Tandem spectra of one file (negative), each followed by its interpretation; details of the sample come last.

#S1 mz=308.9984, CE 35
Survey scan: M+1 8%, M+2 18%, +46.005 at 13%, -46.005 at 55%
154.9923   6, 204.9888   100, 224.9951   36 [C6H3F5NaO2-], 245.0018   4, 248.9788   3, 268.9850   4, 269.0027   3, 288.9906   4 [C7H4F6NaO4-], 308.9988   5 [precursor]
Best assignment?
Best ion formula, uncertain: C7H5F7NaO4-. Another ion of the same compound would help confirm this. Estimated probability 0.80. Retention 7.1 min.

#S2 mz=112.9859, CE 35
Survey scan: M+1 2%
68.9954   100 [CF3-], 112.9852   3 [precursor]
What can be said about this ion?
Likely formula C2HF3O2 ([M-H]-, ion C2F3O2-). Likely class: Carboxylic acids and derivatives. A better scan would help confirm this. Estimated probability 0.91. Retention 7.1 min.
Possible structures for C2HF3O2 [M-H]- (probability): 0.48 Trifluoroacetic acid, O=C(O)C(F)(F)F | 0.09 2,2-difluoro-2-hydroxyacetyl fluoride, O=C(F)C(O)(F)F | 0.04 3,3,4-trifluorodioxetane, FC1OOC1(F)F | 0.39 other

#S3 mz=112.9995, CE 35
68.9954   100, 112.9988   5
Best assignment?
Composition C3HN2O3-; not identified further. Some main peaks are unassigned, so the spectrum may be mixed. The spectrum may be mixed. Retention 7.1 min.

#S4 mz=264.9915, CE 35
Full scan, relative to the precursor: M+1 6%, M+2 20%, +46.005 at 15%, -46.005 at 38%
68.9955   93, 112.9853   100 [C2F3O2-], 128.9955   5, 130.9922   11 [C3H2F2NaO2-], 140.9955   3, 156.9902   4, 176.9964   7 [C7HF4O-], 178.9923   6, 194.9878   5, 204.9909   6 [C8HF4O2-], 216.9888   18, 224.9976   6 [C8H2F5O2-], 244.9838   11 [C8H2F4NaO3-], 245.0034   4, 264.9901   18 [precursor]
Best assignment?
Best ion formula, uncertain: C8H3F5NaO3-. Another ion of the same compound would help confirm this. Estimated probability 0.61. Retention 7.2 min.

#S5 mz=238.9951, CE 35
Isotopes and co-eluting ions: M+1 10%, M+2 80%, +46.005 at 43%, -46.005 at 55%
54.9986   4, 75.0049   7 [C3HF2-], 82.9937   5 [C4FO-], 92.9954   17 [C3F3-], 102.9564   8, 104.9954   36 [C4F3-], 108.9903   35 [C3F3O-], 109.1196   3, 120.9902   6 [C4F3O-], 123.0048   8, 132.9902   56, 142.9921   26 [C4F5-], 151.0000   4, 154.9922   28 [C5F5-], 168.9909   10 [C5HF4O2-], 170.9868   100 [C5F5O-], 174.9981   7 [C5HF6-], 178.9923   26 [C4HF6O-], 190.9923   11 [C5HF6O-], 198.1850   4, 198.9818   46, 198.9987   16, 218.9874   26 [C6HF6O2-], 219.0062   9, 238.9942   24 [precursor]
What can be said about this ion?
Best ion formula, uncertain: C6H2F7O2-. Estimated probability 0.79. Retention 7.1 min.

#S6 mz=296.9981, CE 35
68.9955   78, 112.9853   100 [C2F3O2-], 162.9985   8 [C4H3F3NaO2-], 183.0118   61, 184.0196   39, 216.9913   3, 236.9973   3, 256.9838   6, 276.9898   5 [C9H3F5NaO3-], 296.9969   8 [precursor]
Best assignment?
Best ion formula, uncertain: C9H4F6NaO3-. Another ion of the same compound would help confirm this. Estimated probability 0.54. The spectrum may be mixed. Retention 7.2 min.

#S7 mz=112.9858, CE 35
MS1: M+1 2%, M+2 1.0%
68.9954   100 [CF3-]
What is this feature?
[M-H]- of C2HF3O2, probably Trifluoroacetic acid, O=C(O)C(F)(F)F. Likely class: Carboxylic acids and derivatives. A better scan would help confirm this. Estimated probability 0.77. Retention 7.2 min.
Possible structures for C2HF3O2 [M-H]- (probability): 0.77 Trifluoroacetic acid, O=C(O)C(F)(F)F | 0.23 other

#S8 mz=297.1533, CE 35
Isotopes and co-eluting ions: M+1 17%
68.9955   1, 78.9588   2, 92.9956   1, 112.9850   1, 116.9953   2, 128.9965   1, 133.0030   1, 140.9954   2, 161.0017   1, 169.0076   1, 183.0116   33 [C8H7O3S-], 184.0194   17 [C8H8O3S-•], 188.9963   3, 189.0130   1, 209.0020   1, 216.9904   1, 228.9893   3, 236.9971   3, 248.9957   2, 256.9841   3, 257.0036   2, 276.9893   2, 297.1522   100 [precursor]
Best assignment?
Likely formula C16H26O3S ([M-H]-, ion C16H25O3S-). A better scan would help confirm this. Estimated probability 0.93. Retention 7.1 min.

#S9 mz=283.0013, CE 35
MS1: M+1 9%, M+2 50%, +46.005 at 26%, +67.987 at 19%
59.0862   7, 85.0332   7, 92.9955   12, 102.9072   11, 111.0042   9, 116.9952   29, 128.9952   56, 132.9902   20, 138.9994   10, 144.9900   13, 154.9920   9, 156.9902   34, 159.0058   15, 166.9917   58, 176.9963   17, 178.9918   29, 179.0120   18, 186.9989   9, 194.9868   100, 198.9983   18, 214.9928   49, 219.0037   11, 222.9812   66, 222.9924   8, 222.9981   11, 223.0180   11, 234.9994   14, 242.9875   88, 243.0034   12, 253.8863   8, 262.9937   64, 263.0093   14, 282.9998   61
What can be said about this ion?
Mass differences fit HF to 262.9937. Retention 7.2 min.

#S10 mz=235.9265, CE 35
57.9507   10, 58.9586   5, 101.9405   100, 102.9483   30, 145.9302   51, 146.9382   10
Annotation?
Reads as inorganic or metal-containing ion. Estimated probability 0.80. Retention 7.1 min.

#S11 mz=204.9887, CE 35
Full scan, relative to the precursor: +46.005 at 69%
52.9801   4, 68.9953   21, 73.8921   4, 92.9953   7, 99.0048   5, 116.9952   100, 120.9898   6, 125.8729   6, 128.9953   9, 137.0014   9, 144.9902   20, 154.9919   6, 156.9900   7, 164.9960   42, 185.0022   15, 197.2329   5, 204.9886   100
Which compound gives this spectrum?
Best ion formula, uncertain: C6F7-. Another ion of the same compound would help confirm this. Some main peaks are unassigned, so the spectrum may be mixed. Retention 7.1 min.

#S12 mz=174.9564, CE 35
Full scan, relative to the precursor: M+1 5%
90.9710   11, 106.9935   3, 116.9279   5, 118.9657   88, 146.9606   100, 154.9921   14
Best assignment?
Reads as calcium adduct ion (CaC3H3O6-). Estimated probability 0.89. Retention 7.2 min.

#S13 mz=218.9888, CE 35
54.9987   5 [C3F-], 68.9953   5 [CF3-], 92.9955   13 [C3F3-], 104.9954   52 [C4F3-], 108.9904   7 [C3F3O-], 110.1061   4, 128.9951   12, 132.9902   24 [C5F3O-], 135.0057   4, 142.9920   39 [C4F5-], 154.9467   5, 154.9923   8, 159.0062   6, 170.9867   100 [C5F5O-], 178.9921   56, 198.9818   41 [C6F5O2-], 198.9983   42, 218.9878   21 [precursor]
Annotation?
Best ion formula, uncertain: C6HF6O2-. Estimated probability 0.66. Retention 7.1 min.
Possible structures for C6H2F6O2 [M-H]- (probability): 0.08 4,4,5,5,6,6-hexafluorocyclohexane-1,3-dione, O=C1CC(=O)C(F)(F)C(F)(F)C1(F)F | 0.04 OC1=C(F)C(F)(F)C(F)(F)C(O)=C1F (in silico) | 0.88 other

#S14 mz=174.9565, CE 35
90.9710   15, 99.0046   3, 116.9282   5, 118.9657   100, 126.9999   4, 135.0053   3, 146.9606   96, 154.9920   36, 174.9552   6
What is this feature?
Reads as calcium adduct ion (CaC3H3O6-). Estimated probability 0.89. Retention 7.1 min.

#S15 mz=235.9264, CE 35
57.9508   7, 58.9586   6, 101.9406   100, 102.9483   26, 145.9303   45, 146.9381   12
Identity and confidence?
Reads as inorganic or metal-containing ion. Estimated probability 0.80. Retention 7.2 min.

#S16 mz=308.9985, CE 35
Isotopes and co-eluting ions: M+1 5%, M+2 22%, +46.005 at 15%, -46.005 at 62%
96.9598   4, 154.9922   6, 180.9904   3, 182.9875   4, 200.9963   3, 204.9888   100, 220.9843   4, 224.9951   31 [C6H3F5NaO2-], 240.9896   4 [C6H3F5NaO3-], 245.0019   6 [C6H4F6NaO2-], 248.9789   5 [C7F7O2-], 248.9975   5 [C7H3F6O3-], 268.9839   5, 288.9914   4 [C7H4F6NaO4-], 308.9977   6 [precursor]
What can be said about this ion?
Best ion formula, uncertain: C7H5F7NaO4-. Another ion of the same compound would help confirm this. Estimated probability 0.70. Retention 7.2 min.

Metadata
Organism: Homo sapiens
MS platform: Thermo Orbitrap Fusion Lumos Tribrid
Method: reversed-phase negative mode
Clinical group: leukemia
Material: pre-infusion CD19 CAR-T cells
Sample: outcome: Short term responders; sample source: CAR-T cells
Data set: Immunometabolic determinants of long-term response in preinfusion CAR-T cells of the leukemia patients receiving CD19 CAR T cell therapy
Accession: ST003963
